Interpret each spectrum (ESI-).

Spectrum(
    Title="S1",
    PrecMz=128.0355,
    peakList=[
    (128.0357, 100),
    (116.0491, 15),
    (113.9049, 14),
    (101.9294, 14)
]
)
Best ion formula, uncertain: C5H6NO3-. Observed at 46.9 min. Collision energy 37.

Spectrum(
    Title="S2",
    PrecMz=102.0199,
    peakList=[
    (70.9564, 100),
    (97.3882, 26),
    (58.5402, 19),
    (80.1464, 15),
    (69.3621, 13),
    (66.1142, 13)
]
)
The ion is C3H4NO3-. A better scan would help confirm this. Much of the strong signal is not assigned to this ion. The spectrum may be mixed. Observed at 46.9 min. Collision energy 37.

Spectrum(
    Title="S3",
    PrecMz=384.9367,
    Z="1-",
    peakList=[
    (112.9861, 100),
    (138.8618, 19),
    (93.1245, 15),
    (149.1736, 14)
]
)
Reads as inorganic or metal-containing ion. Observed at 46.9 min. Collision energy 37.

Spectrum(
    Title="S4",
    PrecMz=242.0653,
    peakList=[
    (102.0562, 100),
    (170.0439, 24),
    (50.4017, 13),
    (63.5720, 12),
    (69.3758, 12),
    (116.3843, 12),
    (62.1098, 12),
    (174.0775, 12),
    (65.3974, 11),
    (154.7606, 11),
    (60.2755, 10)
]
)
Ion C8H13NNaO6-, likely [M-H+HCOONa]- of C7H13NO4; structure open. Class: Carboxylic acids and derivatives. Another ion of the same compound would help confirm this. Observed at 46.9 min. Collision energy 37.
Annotated peaks: 174.0775 = C7H12NO4- loss of CHNaO2 | 170.0439 = C5H9NNaO4- loss of C3H4O2 | 102.0562 = C4H8NO2-

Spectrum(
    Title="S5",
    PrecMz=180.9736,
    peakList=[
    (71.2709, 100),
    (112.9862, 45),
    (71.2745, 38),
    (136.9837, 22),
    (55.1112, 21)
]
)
The ion is C3HF3NaO4-. Another ion of the same compound would help confirm this. Much of the strong signal is not assigned to this ion. Observed at 46.9 min. Collision energy 37.

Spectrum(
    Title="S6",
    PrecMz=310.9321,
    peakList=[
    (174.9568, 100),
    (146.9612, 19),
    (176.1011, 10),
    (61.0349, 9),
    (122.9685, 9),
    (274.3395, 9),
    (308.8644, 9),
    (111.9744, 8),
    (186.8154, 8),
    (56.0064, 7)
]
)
Reads as inorganic or metal-containing ion. Observed at 46.9 min. Collision energy 37.

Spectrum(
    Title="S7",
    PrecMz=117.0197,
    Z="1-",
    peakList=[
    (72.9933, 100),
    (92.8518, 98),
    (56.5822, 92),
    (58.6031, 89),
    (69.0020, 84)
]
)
The ion is C4H5O4-. A better scan would help confirm this. Much of the strong signal is not assigned to this ion. Observed at 47.0 min. Collision energy 37.

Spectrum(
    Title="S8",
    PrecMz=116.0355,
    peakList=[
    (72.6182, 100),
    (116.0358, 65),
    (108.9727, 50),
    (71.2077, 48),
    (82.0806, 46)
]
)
The ion is C4H6NO3-. A better scan would help confirm this. Much of the strong signal is not assigned to this ion. Observed at 47.0 min. Collision energy 37.

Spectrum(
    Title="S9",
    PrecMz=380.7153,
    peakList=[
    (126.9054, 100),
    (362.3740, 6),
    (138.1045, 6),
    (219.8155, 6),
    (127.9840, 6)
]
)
Reads as inorganic or metal-containing ion. Observed at 47.1 min. Collision energy 37.

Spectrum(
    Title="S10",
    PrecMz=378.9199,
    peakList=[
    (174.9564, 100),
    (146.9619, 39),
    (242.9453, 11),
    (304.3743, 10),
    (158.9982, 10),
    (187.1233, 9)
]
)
Reads as inorganic or metal-containing ion. Observed at 47.3 min. Collision energy 37.

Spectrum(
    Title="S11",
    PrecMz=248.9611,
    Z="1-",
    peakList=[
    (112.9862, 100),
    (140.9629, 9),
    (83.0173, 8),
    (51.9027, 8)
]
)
Reads as inorganic or metal-containing ion. Observed at 47.3 min. Collision energy 37.

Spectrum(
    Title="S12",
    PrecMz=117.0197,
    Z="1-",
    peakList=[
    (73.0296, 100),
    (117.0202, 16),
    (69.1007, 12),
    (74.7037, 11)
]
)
The ion is C4H5O4-. A better scan would help confirm this. Observed at 47.3 min. Collision energy 37.
Annotated peaks: 117.0202 = C4H5O4- precursor | 73.0296 = C3H5O2- loss of CO2

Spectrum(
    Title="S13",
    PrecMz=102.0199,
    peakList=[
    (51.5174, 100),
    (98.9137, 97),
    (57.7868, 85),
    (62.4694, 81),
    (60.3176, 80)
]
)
Best ion formula, uncertain: C3H4NO3-. A better scan would help confirm this. Much of the strong signal is not assigned to this ion. The spectrum may be mixed. Observed at 47.3 min. Collision energy 37.

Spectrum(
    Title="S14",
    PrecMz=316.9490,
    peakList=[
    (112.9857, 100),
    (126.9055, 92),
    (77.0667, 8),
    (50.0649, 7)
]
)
Reads as inorganic or metal-containing ion. The spectrum may be mixed. Observed at 47.3 min. Collision energy 37.

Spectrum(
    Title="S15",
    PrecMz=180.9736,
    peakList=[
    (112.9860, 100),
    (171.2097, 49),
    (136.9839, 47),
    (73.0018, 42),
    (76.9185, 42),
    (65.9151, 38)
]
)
Reads as inorganic or metal-containing ion. Observed at 47.3 min. Collision energy 37.

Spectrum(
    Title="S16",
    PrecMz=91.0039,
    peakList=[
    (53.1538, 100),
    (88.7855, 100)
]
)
Best ion formula, uncertain: C2H3O4-. A better scan would help confirm this. Much of the strong signal is not assigned to this ion. Observed at 47.4 min. Collision energy 37.

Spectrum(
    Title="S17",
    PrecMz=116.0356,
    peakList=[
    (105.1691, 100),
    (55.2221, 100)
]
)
Best ion formula, uncertain: C4H6NO3-. A better scan would help confirm this. Much of the strong signal is not assigned to this ion. Observed at 47.4 min. Collision energy 37.

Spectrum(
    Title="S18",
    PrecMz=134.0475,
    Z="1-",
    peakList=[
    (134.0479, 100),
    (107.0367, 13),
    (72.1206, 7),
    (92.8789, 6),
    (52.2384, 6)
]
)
The ion is C5H4N5-. A better scan would help confirm this. Observed at 47.5 min. Collision energy 37.

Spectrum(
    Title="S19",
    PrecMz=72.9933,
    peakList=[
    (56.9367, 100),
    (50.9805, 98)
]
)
Best ion formula, uncertain: C2HO3-. A better scan would help confirm this. Much of the strong signal is not assigned to this ion. Observed at 47.5 min. Collision energy 37.

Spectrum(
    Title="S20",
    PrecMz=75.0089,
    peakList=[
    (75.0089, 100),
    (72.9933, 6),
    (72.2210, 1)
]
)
The ion is C2H3O3-. May be an in-source fragment. Observed at 47.5 min. Collision energy 37.

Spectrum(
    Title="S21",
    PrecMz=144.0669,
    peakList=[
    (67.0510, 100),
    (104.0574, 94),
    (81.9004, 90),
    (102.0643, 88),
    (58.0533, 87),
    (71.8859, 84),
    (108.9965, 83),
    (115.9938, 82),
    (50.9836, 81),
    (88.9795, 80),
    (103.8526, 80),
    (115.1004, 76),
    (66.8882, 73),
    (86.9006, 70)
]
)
Best ion formula, uncertain: C6H10NO3-. Much of the strong signal is not assigned to this ion. Observed at 47.5 min. Collision energy 37.

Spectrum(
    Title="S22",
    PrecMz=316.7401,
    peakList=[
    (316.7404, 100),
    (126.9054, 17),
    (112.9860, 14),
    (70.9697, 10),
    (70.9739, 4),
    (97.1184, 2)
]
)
Reads as inorganic or metal-containing ion. Observed at 47.6 min. Collision energy 37.

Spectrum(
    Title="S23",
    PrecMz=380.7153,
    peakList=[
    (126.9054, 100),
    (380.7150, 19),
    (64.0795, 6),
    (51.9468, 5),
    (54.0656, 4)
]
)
Reads as inorganic or metal-containing ion. Observed at 47.6 min. Collision energy 37.

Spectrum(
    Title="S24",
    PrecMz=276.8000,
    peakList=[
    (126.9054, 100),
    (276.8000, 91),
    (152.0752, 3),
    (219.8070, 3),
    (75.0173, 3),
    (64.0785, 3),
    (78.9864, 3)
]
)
Reads as inorganic or metal-containing ion. Observed at 47.6 min. Collision energy 37.

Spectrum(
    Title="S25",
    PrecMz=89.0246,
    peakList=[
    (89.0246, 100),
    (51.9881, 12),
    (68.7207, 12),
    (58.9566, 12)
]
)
Best ion formula, uncertain: C3H5O3-. A better scan would help confirm this. Observed at 47.6 min. Collision energy 37.

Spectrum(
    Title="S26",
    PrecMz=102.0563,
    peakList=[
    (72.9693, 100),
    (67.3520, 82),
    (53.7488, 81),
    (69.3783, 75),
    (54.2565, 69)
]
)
Best ion formula, uncertain: C4H8NO2-. A better scan would help confirm this. Much of the strong signal is not assigned to this ion. Observed at 47.6 min. Collision energy 37.

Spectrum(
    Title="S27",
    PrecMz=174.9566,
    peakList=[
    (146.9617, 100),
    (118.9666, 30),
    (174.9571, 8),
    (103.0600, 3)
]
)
Reads as inorganic or metal-containing ion. Observed at 47.6 min. Collision energy 37.

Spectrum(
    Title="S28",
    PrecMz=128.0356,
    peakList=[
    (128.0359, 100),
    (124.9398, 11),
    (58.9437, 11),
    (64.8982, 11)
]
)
Best ion formula, uncertain: C5H6NO3-. Observed at 47.7 min. Collision energy 37.

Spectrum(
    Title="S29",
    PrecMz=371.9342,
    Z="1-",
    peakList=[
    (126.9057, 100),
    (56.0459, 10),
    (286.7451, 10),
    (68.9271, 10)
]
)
Reads as inorganic or metal-containing ion. Observed at 47.7 min. Collision energy 37.

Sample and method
Species: Mus musculus
Mass spectrometer: Thermo Q Exactive Plus Orbitrap
Treatment: 5 mM glutamine resupply after glutamine-free medium
Genotype: wild type
Material: primary hepatocytes
Time: 60 min after glutamine
Sample: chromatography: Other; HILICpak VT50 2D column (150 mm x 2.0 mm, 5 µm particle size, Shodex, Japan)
Title: GLS2KO vs WT mouse hepatocytes
Repository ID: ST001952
